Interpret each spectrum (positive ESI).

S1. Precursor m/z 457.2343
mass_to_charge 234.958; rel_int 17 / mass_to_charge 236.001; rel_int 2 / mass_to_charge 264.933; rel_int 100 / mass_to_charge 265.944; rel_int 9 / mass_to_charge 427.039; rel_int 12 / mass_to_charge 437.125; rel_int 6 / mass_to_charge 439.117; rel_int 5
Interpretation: Ion formula probably C25H33N2O6+. Some main peaks are unassigned, so the spectrum may be mixed. Retention time: 7.7 min.

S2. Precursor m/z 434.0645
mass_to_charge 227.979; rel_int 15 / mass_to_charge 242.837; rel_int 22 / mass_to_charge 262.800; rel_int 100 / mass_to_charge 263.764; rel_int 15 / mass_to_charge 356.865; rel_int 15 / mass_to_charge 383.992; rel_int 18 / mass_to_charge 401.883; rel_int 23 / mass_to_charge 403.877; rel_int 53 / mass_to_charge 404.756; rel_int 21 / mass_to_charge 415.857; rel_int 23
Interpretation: Reads as inorganic or metal-containing ion. Retention time: 2.9 min.

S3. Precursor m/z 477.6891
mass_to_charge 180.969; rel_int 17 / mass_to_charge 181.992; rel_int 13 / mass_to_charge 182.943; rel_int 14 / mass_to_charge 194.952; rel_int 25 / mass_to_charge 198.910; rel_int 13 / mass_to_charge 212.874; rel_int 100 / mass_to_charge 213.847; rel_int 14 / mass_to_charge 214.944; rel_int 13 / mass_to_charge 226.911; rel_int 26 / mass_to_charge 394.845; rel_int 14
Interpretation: Reads as inorganic or metal-containing ion. Retention time: 12.7 min.

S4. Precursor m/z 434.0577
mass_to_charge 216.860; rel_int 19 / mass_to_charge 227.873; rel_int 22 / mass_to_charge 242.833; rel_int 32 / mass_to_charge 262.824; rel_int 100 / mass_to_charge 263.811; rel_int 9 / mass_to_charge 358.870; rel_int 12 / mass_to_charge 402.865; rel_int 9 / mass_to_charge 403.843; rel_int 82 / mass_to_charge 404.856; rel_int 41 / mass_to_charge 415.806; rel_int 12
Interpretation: Reads as inorganic or metal-containing ion. Retention time: 2.8 min.

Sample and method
Sample origin: Fungi
MS platform: amaZon X
Preparation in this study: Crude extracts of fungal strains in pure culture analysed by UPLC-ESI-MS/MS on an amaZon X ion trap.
Sample: method: UPLC-ESI-MS/MS, amaZon X; material: crude extract of pure fungal culture; setting: root endosphere isolate
Dataset: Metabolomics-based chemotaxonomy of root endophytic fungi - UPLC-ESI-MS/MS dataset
